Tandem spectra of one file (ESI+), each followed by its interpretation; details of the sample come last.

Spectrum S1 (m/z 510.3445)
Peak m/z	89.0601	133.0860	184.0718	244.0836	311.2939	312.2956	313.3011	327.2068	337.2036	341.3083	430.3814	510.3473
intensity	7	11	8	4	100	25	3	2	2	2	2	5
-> By mass alone: 133.0860 C6H13O3+, 89.0601 C4H9O2+. It comes off at 453 s.

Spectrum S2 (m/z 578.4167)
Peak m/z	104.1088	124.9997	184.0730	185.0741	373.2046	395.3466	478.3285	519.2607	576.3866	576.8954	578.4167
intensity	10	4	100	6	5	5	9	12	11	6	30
ann	-	C2H6O4P+	-	-	-	-	C24H49NO6P+	-	-	-	precursor
-> Ion C30H61NO7P+, likely [M+H]+ of C30H60NO7P; structure open. Class: Glycerophospholipids. This scan alone may not settle the call. Estimated probability 0.89. It comes off at 470 s.

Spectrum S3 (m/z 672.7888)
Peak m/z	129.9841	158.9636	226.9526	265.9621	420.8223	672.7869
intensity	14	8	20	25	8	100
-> Reads as inorganic or metal-containing ion. Estimated probability 0.65. It comes off at 629 s.

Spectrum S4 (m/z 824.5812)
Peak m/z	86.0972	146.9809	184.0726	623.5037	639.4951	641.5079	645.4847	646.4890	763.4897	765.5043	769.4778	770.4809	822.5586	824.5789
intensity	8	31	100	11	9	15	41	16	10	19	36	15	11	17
ann	C5H12N+	-	-	C41H67O4+	-	-	-	-	-	C43H74O9P+ (loss of C3H9N)	-	-	-	precursor
-> Ion C46H83NO9P+, likely [M+H]+ of C46H82NO9P; structure open. Class: Glycerophospholipids. Estimated probability 0.89. It comes off at 537 s.

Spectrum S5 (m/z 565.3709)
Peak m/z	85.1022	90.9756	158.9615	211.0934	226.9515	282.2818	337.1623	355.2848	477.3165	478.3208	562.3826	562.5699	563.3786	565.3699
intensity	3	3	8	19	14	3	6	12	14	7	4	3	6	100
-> Tentative composition C30H54NaO8+. It comes off at 536 s.

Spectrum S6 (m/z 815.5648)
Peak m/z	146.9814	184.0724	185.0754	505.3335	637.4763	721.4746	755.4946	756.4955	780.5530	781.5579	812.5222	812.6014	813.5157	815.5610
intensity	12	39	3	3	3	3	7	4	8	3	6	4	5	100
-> Not annotated. It comes off at 587 s.

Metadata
Species: Mus musculus
Instrument: impact
Study design: Untargeted metabolomics of mouse reproductive tract tissue after vaginal colonization with GBS, Candida or Trichomonas. Tissues sampled are vagina, cervix and uterus at different days post colonization.
Preparation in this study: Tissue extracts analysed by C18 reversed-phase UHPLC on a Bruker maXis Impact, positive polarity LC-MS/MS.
Material: cervix
Method: C18 RP-UHPLC positive maXis Impact
Accession: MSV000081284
